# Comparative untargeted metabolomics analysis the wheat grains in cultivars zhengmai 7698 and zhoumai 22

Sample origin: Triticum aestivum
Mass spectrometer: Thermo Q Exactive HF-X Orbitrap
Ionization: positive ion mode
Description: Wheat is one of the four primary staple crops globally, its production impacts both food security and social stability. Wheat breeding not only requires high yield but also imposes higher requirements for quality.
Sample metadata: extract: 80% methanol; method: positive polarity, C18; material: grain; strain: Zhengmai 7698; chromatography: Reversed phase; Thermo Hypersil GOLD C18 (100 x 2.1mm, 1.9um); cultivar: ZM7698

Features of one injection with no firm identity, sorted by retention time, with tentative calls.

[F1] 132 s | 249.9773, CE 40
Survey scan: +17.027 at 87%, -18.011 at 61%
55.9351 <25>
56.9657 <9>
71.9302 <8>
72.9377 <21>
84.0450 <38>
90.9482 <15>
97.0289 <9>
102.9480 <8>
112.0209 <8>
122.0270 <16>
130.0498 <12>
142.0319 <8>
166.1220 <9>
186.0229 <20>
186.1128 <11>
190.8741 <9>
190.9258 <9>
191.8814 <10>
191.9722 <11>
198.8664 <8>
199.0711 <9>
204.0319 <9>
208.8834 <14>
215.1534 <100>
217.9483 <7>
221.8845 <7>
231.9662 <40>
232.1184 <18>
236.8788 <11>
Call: Likely inorganic or metal-containing ion. A better scan would help confirm this.

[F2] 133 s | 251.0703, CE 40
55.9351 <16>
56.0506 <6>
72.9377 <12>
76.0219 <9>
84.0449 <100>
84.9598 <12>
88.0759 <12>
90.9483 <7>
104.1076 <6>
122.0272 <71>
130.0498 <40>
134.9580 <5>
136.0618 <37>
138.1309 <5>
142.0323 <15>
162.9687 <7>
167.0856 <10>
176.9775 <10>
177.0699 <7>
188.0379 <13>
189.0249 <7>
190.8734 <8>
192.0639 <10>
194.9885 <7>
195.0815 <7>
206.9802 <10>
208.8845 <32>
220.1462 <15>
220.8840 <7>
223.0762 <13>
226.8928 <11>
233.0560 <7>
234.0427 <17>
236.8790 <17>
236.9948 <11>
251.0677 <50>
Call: Mass differences fit C5H7NO3 to 122.0272. Fragments with one fitting formula: 130.0498 C5H8NO3+, 104.1076 C5H14NO+, 88.0759 C4H10NO+, 84.0449 C4H6NO+. Often a marker: 84.0449 (glutamate or glutamine fragment); isomers are possible. No confident formula. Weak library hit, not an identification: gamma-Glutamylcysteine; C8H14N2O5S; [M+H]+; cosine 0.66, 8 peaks. The spectrum may be mixed.

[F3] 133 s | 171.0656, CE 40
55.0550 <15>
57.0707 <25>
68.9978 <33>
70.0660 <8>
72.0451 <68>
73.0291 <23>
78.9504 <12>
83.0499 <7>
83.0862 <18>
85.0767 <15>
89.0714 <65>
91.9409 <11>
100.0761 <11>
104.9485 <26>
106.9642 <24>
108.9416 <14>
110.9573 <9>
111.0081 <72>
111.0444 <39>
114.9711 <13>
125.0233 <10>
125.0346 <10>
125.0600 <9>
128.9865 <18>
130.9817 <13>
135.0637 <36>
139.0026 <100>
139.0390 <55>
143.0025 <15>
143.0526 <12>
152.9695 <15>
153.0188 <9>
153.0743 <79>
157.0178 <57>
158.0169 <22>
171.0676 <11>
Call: Ion formula probably C8H11O4+. A better scan would help confirm this. The spectrum may be mixed.

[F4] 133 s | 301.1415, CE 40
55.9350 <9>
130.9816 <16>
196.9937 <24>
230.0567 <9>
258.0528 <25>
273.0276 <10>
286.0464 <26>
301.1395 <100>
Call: Ion formula probably C16H22NaO4+. Another ion of the same compound would help confirm this. The spectrum may be mixed.

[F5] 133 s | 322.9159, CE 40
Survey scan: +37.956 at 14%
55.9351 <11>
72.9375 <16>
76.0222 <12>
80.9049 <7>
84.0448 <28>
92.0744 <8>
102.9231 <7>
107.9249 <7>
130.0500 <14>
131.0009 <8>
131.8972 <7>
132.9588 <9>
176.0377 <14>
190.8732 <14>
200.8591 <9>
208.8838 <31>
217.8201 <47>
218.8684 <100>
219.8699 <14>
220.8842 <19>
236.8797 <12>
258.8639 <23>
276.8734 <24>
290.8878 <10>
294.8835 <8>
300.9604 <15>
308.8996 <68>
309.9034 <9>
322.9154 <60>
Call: Likely inorganic or metal-containing ion.

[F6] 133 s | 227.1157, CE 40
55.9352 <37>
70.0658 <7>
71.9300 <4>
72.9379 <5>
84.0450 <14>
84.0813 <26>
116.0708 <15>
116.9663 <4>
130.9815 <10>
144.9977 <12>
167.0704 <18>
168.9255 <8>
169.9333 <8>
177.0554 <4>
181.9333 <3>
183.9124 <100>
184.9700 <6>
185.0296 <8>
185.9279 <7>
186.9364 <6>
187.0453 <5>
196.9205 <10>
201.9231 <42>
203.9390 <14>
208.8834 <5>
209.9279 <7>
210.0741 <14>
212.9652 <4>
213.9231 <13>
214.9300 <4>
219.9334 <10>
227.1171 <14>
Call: The ion is C12H16N2NaO+. Another ion of the same compound would help confirm this. Some main peaks are unassigned, so the spectrum may be mixed. The spectrum may be mixed.

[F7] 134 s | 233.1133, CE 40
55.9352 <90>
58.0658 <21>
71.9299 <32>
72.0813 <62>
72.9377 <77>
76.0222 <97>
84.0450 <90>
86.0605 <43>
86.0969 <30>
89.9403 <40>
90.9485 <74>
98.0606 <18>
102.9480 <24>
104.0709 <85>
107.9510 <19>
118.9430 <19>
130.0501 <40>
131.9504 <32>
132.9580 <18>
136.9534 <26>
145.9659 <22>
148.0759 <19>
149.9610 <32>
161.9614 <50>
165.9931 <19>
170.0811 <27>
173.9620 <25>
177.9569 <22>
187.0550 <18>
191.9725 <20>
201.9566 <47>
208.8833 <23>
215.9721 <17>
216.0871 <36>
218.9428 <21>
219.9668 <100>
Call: Ion formula probably C9H17N2O5+. A better scan would help confirm this. Some main peaks are unassigned, so the spectrum may be mixed. The spectrum may be mixed.

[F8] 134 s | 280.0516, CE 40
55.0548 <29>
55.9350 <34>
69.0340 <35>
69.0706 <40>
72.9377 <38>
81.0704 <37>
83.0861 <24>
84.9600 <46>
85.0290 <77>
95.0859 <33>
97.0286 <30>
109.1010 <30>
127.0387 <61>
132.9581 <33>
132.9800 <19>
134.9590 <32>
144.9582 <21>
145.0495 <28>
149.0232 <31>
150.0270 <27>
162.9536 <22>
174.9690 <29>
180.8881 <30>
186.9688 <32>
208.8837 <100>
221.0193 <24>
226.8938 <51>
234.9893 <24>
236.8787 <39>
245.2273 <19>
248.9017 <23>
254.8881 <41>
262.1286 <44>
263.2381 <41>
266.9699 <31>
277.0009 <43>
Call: Fragments with one fitting formula: 69.0706 C5H9+, 69.0340 C4H5O+, 55.0548 C4H7+. No confident formula. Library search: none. The spectrum may be mixed.
